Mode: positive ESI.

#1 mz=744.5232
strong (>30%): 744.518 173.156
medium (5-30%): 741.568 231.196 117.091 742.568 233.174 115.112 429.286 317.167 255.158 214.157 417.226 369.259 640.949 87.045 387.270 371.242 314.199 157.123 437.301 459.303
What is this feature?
Low-mass fragments fit 157.123 C9H17O2+, 87.045 C4H7O2+. Formula: undetermined. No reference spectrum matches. It comes off at 582 s.

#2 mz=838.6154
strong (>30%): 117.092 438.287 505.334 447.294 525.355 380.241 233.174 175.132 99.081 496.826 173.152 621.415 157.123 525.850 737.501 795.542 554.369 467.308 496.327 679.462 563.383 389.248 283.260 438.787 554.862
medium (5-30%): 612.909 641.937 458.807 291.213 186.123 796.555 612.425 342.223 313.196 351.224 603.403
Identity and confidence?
Low-mass fragments fit 157.123 C9H17O2+, 117.092 C6H13O2+, 99.081 C6H11O+. Formula: undetermined. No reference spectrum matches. It comes off at 590 s.

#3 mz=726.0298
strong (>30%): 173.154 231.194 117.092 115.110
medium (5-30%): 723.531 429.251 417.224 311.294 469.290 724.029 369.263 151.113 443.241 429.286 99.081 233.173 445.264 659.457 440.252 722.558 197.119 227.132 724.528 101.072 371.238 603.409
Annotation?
Low-mass fragments fit 117.092 C6H13O2+, 99.081 C6H11O+. Formula: undetermined. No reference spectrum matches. It comes off at 552 s.

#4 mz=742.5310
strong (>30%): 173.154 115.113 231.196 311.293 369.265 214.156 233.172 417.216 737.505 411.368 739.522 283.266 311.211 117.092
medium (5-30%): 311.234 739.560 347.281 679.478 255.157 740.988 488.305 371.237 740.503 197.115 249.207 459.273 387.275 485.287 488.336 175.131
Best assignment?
Tentative composition C39H78NNaO8P+. Another ion of the same compound would help confirm this. It comes off at 573 s.
Peaks:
488.336 = C22H51NO8P+
369.265 = C21H37O5+
347.281 = C19H39O5+
311.293 = C20H39O2+
255.157 = C12H24NaO4+
249.207 = C13H29O4+
231.196 = C13H27O3+
197.115 = C9H18NaO3+
173.154 = C10H21O2+

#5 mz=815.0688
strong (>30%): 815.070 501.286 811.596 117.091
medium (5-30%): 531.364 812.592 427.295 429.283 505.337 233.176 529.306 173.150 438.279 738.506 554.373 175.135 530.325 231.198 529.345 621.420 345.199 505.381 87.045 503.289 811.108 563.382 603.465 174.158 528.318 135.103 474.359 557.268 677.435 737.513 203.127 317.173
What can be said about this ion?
Low-mass fragments fit 135.103 C6H15O3+, 117.091 C6H13O2+, 87.045 C4H7O2+. Formula: undetermined. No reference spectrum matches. It comes off at 584 s.

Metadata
Organism: Homo sapiens
Instrument: maXis
Preparation in this study: Skin sampled with 50% ethanol-soaked cotton swabs, extracted with 100% methanol, internal standards sulfamethizole and sulfachloropyridazine; reverse-phase C18 LC-MS, ESI positive, maXis Impact HD.
Clinical group: transplant recipients, chronic illness
Treatment: immunosuppressant therapy after organ transplant
Time: lab visit
Side: Right
Method: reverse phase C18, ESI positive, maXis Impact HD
Material: hand skin swab
Extract: methanol 100%
Project: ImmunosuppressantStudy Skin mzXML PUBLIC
